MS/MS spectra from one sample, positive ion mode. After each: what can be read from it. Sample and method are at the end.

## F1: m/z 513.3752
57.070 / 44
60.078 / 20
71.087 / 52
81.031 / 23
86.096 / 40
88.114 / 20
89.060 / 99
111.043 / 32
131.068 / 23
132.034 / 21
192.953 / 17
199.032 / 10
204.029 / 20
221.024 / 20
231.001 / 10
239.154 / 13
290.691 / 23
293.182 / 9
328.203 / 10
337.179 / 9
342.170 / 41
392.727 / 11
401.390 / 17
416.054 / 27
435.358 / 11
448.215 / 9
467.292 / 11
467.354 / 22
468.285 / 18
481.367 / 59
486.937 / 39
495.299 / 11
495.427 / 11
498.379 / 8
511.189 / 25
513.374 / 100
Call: Formula: undetermined. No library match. tR 17.8 min.

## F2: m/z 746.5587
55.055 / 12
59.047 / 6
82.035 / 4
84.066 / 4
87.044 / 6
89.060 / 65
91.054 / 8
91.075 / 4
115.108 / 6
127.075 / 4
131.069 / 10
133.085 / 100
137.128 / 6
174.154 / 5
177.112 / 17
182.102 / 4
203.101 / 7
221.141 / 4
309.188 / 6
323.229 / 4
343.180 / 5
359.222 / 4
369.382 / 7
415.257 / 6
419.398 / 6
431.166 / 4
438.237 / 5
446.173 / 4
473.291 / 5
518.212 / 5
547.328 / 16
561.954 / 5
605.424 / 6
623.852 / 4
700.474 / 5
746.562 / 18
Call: Likely formula C37H76O13 ([M+NH4]+, ion C37H80NO13+). tR 17.8 min.
Chance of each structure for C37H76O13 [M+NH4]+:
  0.22 CCCCCCCCCCCCCOCCOCCOCCOCCOCCOCCOCCOCCOCCOCCOCCOCCO
  0.78 other
Peaks:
  m/z 87.044 C4H7O2+
  m/z 89.060 C4H9O2+
  m/z 91.054 C7H7+
  m/z 91.075 C4H11O2+
  m/z 127.075 C7H11O2+
  m/z 131.069 C6H11O3+
  m/z 133.085 C6H13O3+
  m/z 177.112 C8H17O4+
  m/z 182.102 C6H16NO5+
  m/z 309.188 C14H29O7+
  m/z 473.291 C21H45O11+
  m/z 547.328 C24H51O13+
  m/z 746.562 C37H80NO13+ (precursor)

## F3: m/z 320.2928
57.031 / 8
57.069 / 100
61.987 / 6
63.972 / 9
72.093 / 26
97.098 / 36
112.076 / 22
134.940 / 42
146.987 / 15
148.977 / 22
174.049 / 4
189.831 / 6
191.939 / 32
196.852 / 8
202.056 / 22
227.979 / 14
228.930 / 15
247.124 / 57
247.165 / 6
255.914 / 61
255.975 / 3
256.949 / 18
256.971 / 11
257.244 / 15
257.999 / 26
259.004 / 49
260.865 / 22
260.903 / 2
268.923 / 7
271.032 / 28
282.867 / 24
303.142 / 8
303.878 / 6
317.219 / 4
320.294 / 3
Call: Ion formula probably C19H39NNaO+. Another ion of the same compound would help confirm this. Some main peaks are unassigned, so the spectrum may be mixed. tR 17.8 min.

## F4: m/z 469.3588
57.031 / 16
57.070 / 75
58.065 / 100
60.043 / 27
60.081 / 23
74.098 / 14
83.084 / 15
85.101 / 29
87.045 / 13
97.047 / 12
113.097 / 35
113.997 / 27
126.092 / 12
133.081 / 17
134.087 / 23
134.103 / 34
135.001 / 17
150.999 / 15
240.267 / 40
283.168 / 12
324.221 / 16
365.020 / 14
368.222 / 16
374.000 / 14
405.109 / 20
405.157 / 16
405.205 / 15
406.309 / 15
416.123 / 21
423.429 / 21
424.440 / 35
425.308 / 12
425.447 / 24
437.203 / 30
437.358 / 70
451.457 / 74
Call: Formula: undetermined. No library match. tR 17.8 min.

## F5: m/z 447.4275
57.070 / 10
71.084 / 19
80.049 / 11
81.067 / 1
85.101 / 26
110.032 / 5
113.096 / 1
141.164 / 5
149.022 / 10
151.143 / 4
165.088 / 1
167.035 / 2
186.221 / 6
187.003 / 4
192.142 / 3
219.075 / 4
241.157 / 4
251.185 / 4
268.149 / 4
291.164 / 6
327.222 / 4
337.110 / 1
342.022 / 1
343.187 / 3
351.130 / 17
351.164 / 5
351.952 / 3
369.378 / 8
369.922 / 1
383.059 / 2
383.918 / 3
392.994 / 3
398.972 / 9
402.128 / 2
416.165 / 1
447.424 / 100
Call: Ion formula probably C27H56N2NaO+. Another ion of the same compound would help confirm this. tR 17.8 min.

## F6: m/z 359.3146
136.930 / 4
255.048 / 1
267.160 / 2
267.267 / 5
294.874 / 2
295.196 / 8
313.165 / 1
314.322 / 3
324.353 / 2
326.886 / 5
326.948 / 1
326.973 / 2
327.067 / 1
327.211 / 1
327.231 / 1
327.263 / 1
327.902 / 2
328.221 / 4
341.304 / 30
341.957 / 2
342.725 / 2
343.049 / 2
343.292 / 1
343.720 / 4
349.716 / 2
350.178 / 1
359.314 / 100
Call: Likely formula C21H42O4 ([M+H]+, ion C21H43O4+). tR 17.9 min.
Peaks:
  m/z 267.267 C18H35O+
  m/z 341.304 C21H41O3+
  m/z 359.314 C21H43O4+ (precursor)

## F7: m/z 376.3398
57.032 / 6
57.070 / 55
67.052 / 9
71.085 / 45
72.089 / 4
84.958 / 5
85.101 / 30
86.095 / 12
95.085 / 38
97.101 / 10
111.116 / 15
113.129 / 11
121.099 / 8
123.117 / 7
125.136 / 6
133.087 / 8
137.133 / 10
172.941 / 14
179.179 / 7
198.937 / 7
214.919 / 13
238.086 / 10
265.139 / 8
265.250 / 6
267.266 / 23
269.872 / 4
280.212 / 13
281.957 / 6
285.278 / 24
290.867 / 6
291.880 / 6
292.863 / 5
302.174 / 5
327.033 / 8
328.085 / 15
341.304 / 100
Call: A weak lead: MG 18:0, C21H42O4, [M+NH4]+. tR 17.9 min.
Peaks:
  m/z 57.032 C3H5O+
  m/z 57.070 C4H9+
  m/z 71.085 C5H11+
  m/z 85.101 C6H13+
  m/z 95.085 C7H11+
  m/z 97.101 C7H13+
  m/z 111.116 C8H15+
  m/z 137.133 C10H17+
  m/z 179.179 C13H23+
  m/z 265.250 C18H33O+
  m/z 267.266 C18H35O+
  m/z 285.278 C18H37O2+
  m/z 341.304 C21H41O3+

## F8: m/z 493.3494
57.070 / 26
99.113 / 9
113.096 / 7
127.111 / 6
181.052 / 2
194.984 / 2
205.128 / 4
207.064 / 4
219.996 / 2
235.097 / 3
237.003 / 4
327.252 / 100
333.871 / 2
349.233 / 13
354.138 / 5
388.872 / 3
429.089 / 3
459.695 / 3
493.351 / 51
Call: Ion formula probably C27H50NaO6+. tR 17.9 min.
Peaks:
  m/z 57.070 C4H9+
  m/z 113.096 C7H13O+
  m/z 127.111 C8H15O+
  m/z 327.252 C19H35O4+
  m/z 349.233 C19H34NaO4+
  m/z 493.351 C27H50NaO6+ (precursor)

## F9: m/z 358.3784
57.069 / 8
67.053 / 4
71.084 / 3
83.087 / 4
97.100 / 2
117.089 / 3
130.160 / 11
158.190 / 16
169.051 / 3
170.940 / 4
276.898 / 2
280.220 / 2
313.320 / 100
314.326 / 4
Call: Precursor loses C2H7N to 313.320. Ranked ion formulas (unconfirmed): C21H48N3O+ 0.11. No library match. tR 18.0 min.

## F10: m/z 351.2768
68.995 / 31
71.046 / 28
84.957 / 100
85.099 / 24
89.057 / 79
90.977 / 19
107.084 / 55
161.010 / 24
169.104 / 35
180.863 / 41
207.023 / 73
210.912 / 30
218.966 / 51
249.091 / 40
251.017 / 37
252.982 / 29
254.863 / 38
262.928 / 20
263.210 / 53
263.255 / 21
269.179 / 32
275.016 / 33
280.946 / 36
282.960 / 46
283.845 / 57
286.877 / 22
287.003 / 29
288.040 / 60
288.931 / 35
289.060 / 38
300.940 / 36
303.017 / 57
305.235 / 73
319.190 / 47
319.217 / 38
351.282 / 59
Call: Precursor loses C2H6O to 305.235. Formula: undetermined. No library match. tR 18.0 min.

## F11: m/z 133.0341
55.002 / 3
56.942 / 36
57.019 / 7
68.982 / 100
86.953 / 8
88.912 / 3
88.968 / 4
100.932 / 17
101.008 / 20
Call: Probably not a sample metabolite as such: magnesium adduct ion, MgC3H9O4+. tR 18.0 min.

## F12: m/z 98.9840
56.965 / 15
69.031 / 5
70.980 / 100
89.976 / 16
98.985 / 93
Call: Reads as inorganic or metal-containing ion. tR 18.0 min.

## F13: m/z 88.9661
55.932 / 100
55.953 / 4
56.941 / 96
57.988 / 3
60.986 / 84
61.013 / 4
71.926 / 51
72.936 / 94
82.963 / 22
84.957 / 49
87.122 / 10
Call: Reads as inorganic or metal-containing ion. tR 18.1 min.

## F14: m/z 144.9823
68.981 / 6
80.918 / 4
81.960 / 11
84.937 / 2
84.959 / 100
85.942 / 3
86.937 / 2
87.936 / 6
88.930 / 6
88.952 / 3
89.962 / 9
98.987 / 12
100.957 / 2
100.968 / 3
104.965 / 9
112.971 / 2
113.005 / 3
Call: Reads as inorganic or metal-containing ion. tR 18.1 min.

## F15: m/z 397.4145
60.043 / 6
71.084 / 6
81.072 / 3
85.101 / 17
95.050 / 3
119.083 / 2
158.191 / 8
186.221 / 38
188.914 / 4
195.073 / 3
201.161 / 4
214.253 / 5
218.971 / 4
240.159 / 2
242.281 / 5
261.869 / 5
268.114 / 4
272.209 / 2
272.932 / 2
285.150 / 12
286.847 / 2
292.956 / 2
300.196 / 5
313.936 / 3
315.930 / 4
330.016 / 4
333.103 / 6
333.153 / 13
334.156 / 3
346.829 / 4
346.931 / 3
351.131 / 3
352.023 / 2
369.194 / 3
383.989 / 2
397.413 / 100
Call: Ion formula probably C25H53N2O+. tR 18.1 min.

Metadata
Organism: Mus musculus
Instrument: 6545 Q-TOF LC/MS
Study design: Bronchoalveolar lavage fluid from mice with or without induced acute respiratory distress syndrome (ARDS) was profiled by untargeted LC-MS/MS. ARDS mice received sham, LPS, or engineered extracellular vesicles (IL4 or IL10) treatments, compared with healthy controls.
Extract: chloroform-methanol-water (1:3:1)
Health: ARDS
Treatment: ARDS, LPS
Latitude and longitude as deposited: 40.00 N, 83.02 W
Material: bronchoalveolar lavage fluid
Dataset: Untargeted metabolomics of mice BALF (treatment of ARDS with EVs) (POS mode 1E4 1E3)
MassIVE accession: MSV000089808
